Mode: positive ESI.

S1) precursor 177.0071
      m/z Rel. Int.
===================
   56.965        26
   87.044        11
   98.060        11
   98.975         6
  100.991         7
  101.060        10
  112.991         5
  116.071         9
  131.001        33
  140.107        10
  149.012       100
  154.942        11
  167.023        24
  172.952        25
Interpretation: Probably not a sample metabolite as such: calcium adduct ion, CaC4H9O5+. Estimated probability 0.83. Eluted at 18 s.

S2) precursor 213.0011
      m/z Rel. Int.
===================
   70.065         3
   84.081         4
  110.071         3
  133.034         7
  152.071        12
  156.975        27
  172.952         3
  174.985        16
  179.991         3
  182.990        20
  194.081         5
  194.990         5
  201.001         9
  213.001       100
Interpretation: Mass differences fit H2O to 194.990, CH2O to 182.990, HPO3 to 133.034. No confident formula. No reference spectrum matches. Eluted at 18 s.

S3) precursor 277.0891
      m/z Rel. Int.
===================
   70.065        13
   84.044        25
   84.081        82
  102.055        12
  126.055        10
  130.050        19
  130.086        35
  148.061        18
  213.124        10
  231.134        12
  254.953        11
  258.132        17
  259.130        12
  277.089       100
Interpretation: Small ions: 130.086 C6H12NO2+, 130.050 C5H8NO3+, 126.055 C6H8NO2+, 102.055 C4H8NO2+, 84.081 C5H10N+, 84.044 C4H6NO+, 70.065 C4H8N+. Often a marker: 84.081 (lysine or pipecolate immonium), 84.044 (glutamate or glutamine fragment), 70.065 (proline immonium); isomers are possible. No confident formula. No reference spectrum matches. Eluted at 18 s.

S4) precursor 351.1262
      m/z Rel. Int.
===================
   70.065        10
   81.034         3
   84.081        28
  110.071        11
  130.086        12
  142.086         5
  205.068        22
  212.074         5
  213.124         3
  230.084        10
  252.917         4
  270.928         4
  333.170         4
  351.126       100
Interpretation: Mass differences fit C6H10O4 to 205.068. Small ions: 142.086 C7H12NO2+, 130.086 C6H12NO2+, 110.071 C5H8N3+, 84.081 C5H10N+, 81.034 C5H5O+, 70.065 C4H8N+. Often a marker: 110.071 (histidine immonium), 84.081 (lysine or pipecolate immonium), 70.065 (proline immonium); isomers are possible. No confident formula. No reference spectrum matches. Eluted at 19 s.

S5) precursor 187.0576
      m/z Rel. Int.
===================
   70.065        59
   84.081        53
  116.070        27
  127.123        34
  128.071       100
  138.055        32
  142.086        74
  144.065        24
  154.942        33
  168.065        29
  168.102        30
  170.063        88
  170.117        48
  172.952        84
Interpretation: No confident formula. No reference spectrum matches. Eluted at 19 s.

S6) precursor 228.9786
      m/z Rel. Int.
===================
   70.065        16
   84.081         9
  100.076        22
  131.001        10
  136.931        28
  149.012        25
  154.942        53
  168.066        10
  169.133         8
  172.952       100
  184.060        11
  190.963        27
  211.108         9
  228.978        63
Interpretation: Mass differences fit HPO3 to 149.012, H3PO4 to 131.001. No confident formula. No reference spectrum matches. Eluted at 19 s.

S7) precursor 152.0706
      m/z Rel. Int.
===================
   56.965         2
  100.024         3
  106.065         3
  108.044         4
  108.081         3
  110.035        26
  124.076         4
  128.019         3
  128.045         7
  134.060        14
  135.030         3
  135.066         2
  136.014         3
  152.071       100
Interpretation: Best ion formula, uncertain: C8H10NO2+. Eluted at 20 s.

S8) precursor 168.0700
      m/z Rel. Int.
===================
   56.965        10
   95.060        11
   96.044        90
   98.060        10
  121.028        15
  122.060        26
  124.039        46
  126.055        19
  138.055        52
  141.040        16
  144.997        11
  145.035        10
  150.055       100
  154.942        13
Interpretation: Small ions: 95.060 C5H7N2+. No confident formula. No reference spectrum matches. Eluted at 20 s.

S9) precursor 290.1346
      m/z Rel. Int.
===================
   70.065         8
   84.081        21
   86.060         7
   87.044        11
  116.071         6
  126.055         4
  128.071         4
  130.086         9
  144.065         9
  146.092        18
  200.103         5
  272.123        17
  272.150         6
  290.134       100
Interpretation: Best ion formula, uncertain: C11H20N3O6+. This scan alone may not settle the call. Estimated probability 0.89. Eluted at 20 s.
Assigned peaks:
  70.065 C4H8N+
  84.081 C5H10N+
  86.060 C4H8NO+
  87.044 C4H7O2+
  116.071 C5H10NO2+
  126.055 C6H8NO2+
  128.071 C6H10NO2+
  130.086 C6H12NO2+
  144.065 C6H10NO3+
  146.092 C5H12N3O2+
  200.103 C8H14N3O3+ loss of C3H6O3
  272.123 C11H18N3O5+ loss of H2O
  290.134 precursor

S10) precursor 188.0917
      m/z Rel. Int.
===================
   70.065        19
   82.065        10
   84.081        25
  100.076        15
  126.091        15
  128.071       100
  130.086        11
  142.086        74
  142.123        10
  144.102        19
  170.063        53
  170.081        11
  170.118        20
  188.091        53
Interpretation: Ion C8H14NO4+, likely [M+H]+ of C8H13NO4; structure open. Estimated probability 0.89. Eluted at 20 s.
Assigned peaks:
  70.065 C4H8N+
  82.065 C5H8N+
  84.081 C5H10N+
  100.076 C5H10NO+ loss of C3H4O3
  126.091 C7H12NO+ loss of CH2O3
  128.071 C6H10NO2+ loss of C2H4O2
  130.086 C6H12NO2+ loss of C2H2O2
  142.086 C7H12NO2+ loss of CH2O2
  144.102 C7H14NO2+ loss of CO2
  170.081 C8H12NO3+ loss of H2O
  188.091 precursor

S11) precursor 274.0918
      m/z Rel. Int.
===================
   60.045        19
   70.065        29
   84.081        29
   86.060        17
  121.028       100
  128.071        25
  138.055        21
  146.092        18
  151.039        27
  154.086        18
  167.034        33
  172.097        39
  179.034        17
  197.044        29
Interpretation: Tentatively N-acetylneuraminate, CC(=O)NC1C(O)CC(O)(C(=O)O)OC1C(O)C(O)CO or a related isomer (C11H19NO9, [M+H-2H2O]+). Estimated probability 0.62. Eluted at 21 s.
Assigned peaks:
  60.045 C2H6NO+
  70.065 C4H8N+
  84.081 C5H10N+
  86.060 C4H8NO+
  121.028 C7H5O2+
  128.071 C6H10NO2+
  138.055 C7H8NO2+
  151.039 C8H7O3+
  154.086 C8H12NO2+
  167.034 C8H7O4+
  172.097 C8H14NO3+
  179.034 C9H7O4+ loss of C2H9NO3
  197.044 C9H9O5+ loss of C2H7NO2
Candidates, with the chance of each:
  0.48 N-acetylneuraminate, CC(=O)NC1C(O)CC(O)(C(=O)O)OC1C(O)C(O)CO as [M+H-2H2O]+
  0.21 5-N-Acetyl-2-deoxy-2,3-didehydro-neuraminic acid, CC(=O)NC1C(O)C=C(C(=O)O)OC1C(O)C(O)CO as [M+H-H2O]+
  0.04 N-acetyl-2,7-anhydro-alpha-neuraminic acid, CC(=O)NC1C(O)CC2(C(=O)O)OC(C(O)CO)C1O2 as [M+H-H2O]+
  0.04 Aceneuramic acid, CC(=O)NC(C(O)CC(=O)C(=O)O)C(O)C(O)C(O)CO as [M+H-2H2O]+
  0.03 CC(=O)NC1C2CC(O)(OC1C(O)C(O)CO)C(=O)O2 as [M+H-H2O]+
  0.20 none of these

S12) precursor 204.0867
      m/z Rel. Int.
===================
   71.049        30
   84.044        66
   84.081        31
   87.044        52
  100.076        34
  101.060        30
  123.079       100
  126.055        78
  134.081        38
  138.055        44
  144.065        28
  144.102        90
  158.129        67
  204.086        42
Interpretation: Composition C8H14NO5+; not identified further. Estimated probability 0.99. Eluted at 21 s.
Assigned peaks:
  71.049 C4H7O+
  84.044 C4H6NO+
  84.081 C5H10N+
  87.044 C4H7O2+
  100.076 C5H10NO+
  101.060 C5H9O2+
  126.055 C6H8NO2+ loss of C2H6O3
  134.081 C5H12NO3+ loss of C3H2O2
  138.055 C7H8NO2+ loss of CH6O3
  144.065 C6H10NO3+ loss of C2H4O2
  204.086 precursor

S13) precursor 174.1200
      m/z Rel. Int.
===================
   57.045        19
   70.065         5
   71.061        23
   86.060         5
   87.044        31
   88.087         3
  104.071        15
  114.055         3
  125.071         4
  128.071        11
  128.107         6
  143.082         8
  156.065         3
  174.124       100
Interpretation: No confident formula. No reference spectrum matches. Eluted at 23 s.

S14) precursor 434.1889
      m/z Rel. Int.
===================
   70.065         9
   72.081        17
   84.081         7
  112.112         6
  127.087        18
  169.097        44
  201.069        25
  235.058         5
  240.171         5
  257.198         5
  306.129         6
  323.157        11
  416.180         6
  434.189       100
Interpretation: Ion C17H32N5O4S2+, likely [M+H]+ of C17H31N5O4S2; structure open. Class: Carboxylic acids and derivatives. Estimated probability 0.87. Eluted at 23 s.
Assigned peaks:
  70.065 C4H8N+
  72.081 C4H10N+
  84.081 C5H10N+
  112.112 C7H14N+
  127.087 C6H11N2O+
  169.097 C8H13N2O2+
  240.171 C12H22N3O2+
  257.198 C12H25N4O2+
  306.129 C12H24N3O2S2+
  323.157 C12H27N4O2S2+
  416.180 C17H30N5O3S2+ loss of H2O
  434.189 precursor

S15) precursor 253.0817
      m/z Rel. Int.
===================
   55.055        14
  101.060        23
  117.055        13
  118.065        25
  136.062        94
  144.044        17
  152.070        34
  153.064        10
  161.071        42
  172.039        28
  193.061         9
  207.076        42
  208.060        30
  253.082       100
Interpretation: Ion C11H13N2O5+, likely [M+H]+ of C11H12N2O5; structure open. Estimated probability 0.84. Eluted at 24 s.
Assigned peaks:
  55.055 C4H7+
  101.060 C5H9O2+
  117.055 C5H9O3+
  118.065 C8H8N+
  144.044 C9H6NO+
  152.070 C8H10NO2+
  161.071 C9H9N2O+ loss of C2H4O4
  172.039 C10H6NO2+ loss of CH7NO3
  193.061 C9H9N2O3+ loss of C2H4O2
  207.076 C10H11N2O3+ loss of CH2O2
  208.060 C10H10NO4+ loss of CH3NO
  253.082 precursor
Candidates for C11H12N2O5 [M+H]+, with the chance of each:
  0.10 2-[(2-aminobenzoyl)amino]butanedioic acid, Nc1ccccc1C(=O)NC(CC(=O)O)C(=O)O
  0.90 none of these

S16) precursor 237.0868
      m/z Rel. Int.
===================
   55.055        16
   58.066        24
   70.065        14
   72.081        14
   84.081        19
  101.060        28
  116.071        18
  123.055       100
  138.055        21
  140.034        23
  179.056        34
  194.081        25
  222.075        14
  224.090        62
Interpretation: Best ion formula, uncertain: C11H13N2O4+. Estimated probability 0.78. Eluted at 24 s.
Assigned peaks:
  55.055 C4H7+
  58.066 C3H8N+
  70.065 C4H8N+
  84.081 C5H10N+
  101.060 C5H9O2+
  116.071 C5H10NO2+
  123.055 C6H7N2O+
  138.055 C7H8NO2+ loss of C4H5NO2
  140.034 C6H6NO3+ loss of C5H7NO
  194.081 C10H12NO3+ loss of HNCO

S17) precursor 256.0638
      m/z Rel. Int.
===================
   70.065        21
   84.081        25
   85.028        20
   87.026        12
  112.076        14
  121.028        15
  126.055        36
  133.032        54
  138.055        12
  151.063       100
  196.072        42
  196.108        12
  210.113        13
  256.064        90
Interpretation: Small ions: 138.055 C7H8NO2+, 126.055 C6H8NO2+, 112.076 C6H10NO+, 85.028 C4H5O2+, 84.081 C5H10N+, 70.065 C4H8N+. Often a marker: 84.081 (lysine or pipecolate immonium), 70.065 (proline immonium); isomers are possible. No confident formula. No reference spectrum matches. Eluted at 25 s.

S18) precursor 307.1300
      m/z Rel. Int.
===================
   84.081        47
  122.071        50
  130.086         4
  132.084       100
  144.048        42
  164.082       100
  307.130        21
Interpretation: Small ions: 122.071 C6H8N3+, 84.081 C5H10N+. Often a marker: 84.081 (lysine or pipecolate immonium); isomers are possible. No confident formula. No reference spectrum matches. Eluted at 25 s.

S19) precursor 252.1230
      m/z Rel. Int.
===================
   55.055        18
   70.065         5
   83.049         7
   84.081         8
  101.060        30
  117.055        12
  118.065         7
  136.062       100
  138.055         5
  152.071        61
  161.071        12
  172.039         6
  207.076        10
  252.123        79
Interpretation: Composition C13H18NO4+; not identified further. Estimated probability 0.99. Eluted at 25 s.
Assigned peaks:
  55.055 C4H7+
  70.065 C4H8N+
  83.049 C5H7O+
  84.081 C5H10N+
  101.060 C5H9O2+
  117.055 C5H9O3+
  118.065 C8H8N+
  138.055 C7H8NO2+
  152.071 C8H10NO2+
  172.039 C10H6NO2+ loss of C3H12O2
  252.123 precursor

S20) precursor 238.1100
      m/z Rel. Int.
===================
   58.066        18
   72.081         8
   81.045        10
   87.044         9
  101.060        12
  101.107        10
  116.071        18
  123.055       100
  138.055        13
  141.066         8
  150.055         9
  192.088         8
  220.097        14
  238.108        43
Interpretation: Best ion formula, uncertain: C9H20NO4S+. This scan alone may not settle the call. Eluted at 26 s.

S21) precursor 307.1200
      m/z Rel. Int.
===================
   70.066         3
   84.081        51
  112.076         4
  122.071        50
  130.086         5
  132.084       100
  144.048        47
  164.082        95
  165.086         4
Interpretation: Small ions: 122.071 C6H8N3+, 84.081 C5H10N+. Often a marker: 84.081 (lysine or pipecolate immonium); isomers are possible. No confident formula. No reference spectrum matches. Eluted at 26 s.

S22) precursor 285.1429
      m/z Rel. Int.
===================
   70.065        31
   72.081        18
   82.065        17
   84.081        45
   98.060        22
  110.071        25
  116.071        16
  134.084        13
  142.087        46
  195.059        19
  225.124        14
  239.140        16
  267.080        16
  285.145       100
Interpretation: Best ion formula, uncertain: C13H21N2O5+. Estimated probability 0.52. Eluted at 26 s.
Assigned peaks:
  70.065 C4H8N+
  72.081 C4H10N+
  82.065 C5H8N+
  84.081 C5H10N+
  98.060 C5H8NO+
  116.071 C5H10NO2+
  134.084 C8H10N2+•
  142.087 C7H12NO2+
  225.124 C11H17N2O3+ loss of C2H4O2
  239.140 C12H19N2O3+ loss of CH2O2
  285.145 precursor

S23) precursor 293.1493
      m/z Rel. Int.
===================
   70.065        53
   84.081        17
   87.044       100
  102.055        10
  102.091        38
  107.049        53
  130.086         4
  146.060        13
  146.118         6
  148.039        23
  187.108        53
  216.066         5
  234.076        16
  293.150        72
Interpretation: Composition C15H21N2O4+; not identified further. This scan alone may not settle the call. Estimated probability 0.93. Eluted at 27 s.
Assigned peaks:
  70.065 C4H8N+
  84.081 C5H10N+
  87.044 C4H7O2+
  102.055 C4H8NO2+
  102.091 C5H12NO+
  107.049 C7H7O+
  130.086 C6H12NO2+
  146.060 C9H8NO+
  146.118 C7H16NO2+
  148.039 C8H6NO2+
  187.108 C8H15N2O3+
  216.066 C12H10NO3+ loss of C3H11NO
  234.076 C12H12NO4+ loss of C3H9N
  293.150 precursor

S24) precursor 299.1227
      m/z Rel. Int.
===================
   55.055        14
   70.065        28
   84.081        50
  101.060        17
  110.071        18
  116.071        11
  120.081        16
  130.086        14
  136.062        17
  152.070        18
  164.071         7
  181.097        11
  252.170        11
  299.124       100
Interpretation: Small ions: 136.062 C5H6N5+, 130.086 C6H12NO2+, 120.081 C8H10N+, 116.071 C5H10NO2+, 110.071 C5H8N3+, 101.060 C5H9O2+, 84.081 C5H10N+, 70.065 C4H8N+, 55.055 C4H7+. Often a marker: 136.062 (protonated adenine), 120.081 (phenylalanine immonium), 110.071 (histidine immonium); isomers are possible. No confident formula. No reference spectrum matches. Eluted at 27 s.

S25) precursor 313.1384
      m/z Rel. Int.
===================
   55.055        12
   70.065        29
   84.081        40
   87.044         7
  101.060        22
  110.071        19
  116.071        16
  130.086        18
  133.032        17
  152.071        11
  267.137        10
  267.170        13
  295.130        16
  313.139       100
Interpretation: Best ion formula, uncertain: C14H21N2O6+. Estimated probability 0.68. Eluted at 27 s.
Assigned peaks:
  55.055 C4H7+
  70.065 C4H8N+
  84.081 C5H10N+
  87.044 C4H7O2+
  101.060 C5H9O2+
  116.071 C5H10NO2+
  130.086 C6H12NO2+
  152.071 C8H10NO2+
  313.139 precursor
Candidates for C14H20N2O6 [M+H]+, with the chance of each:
  0.12 O=C(O)CCC(=O)N1CCCC1C(=O)N1CCCC1C(=O)O (in silico)
  0.88 none of these

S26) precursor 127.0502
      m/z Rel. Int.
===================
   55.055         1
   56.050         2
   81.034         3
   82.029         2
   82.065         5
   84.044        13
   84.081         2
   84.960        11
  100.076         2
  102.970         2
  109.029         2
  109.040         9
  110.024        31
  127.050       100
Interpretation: [M+H]+ of C5H6N2O2, probably Thymine, Cc1cnc(O)nc1O. Class: Diazines. Estimated probability 0.85. Eluted at 27 s.
Assigned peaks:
  55.055 C4H7+ loss of CN2O2
  56.050 C3H6N+ loss of C2HNO2
  82.029 C4H4NO+ loss of CH3NO
  84.044 C4H6NO+ loss of HNCO
  109.040 C5H5N2O+ loss of H2O
  110.024 C5H4NO2+ loss of NH3
  127.050 precursor
Candidates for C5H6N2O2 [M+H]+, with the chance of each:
  0.85 Thymine, Cc1cnc(O)nc1O
  0.15 none of these

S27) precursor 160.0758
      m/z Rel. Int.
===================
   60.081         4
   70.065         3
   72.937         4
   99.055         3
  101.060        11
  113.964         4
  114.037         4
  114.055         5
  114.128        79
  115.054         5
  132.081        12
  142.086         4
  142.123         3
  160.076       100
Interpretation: Best ion formula, uncertain: C10H10NO+. Eluted at 28 s.

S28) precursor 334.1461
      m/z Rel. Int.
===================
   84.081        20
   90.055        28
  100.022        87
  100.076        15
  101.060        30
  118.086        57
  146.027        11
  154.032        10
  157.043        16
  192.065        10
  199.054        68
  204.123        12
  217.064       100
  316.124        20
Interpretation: Small ions: 118.086 C5H12NO2+, 101.060 C5H9O2+, 100.076 C5H10NO+, 90.055 C3H8NO2+, 84.081 C5H10N+. Often a marker: 84.081 (lysine or pipecolate immonium); isomers are possible. No confident formula. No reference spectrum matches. Eluted at 28 s.

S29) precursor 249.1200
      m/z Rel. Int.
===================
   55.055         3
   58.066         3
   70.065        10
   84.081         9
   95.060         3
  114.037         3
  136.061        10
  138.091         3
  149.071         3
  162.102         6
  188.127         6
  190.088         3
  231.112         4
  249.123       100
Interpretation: Small ions: 95.060 C5H7N2+, 84.081 C5H10N+, 70.065 C4H8N+, 58.066 C3H8N+, 55.055 C4H7+. Often a marker: 84.081 (lysine or pipecolate immonium), 70.065 (proline immonium); isomers are possible. No confident formula. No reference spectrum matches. Eluted at 28 s.

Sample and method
Organism: Mus musculus
Acquired on: Q Exactive
Time: surgery
Sleep: sleep deprivation
Method: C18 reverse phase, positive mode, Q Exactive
Latitude and longitude as deposited: 42.06 N, 87.67 W
Strain: C57BL/6N
Material: stool
Extract: methanol-water (1:1)
Treatment: MV
Data set: ONR Primary - Stool
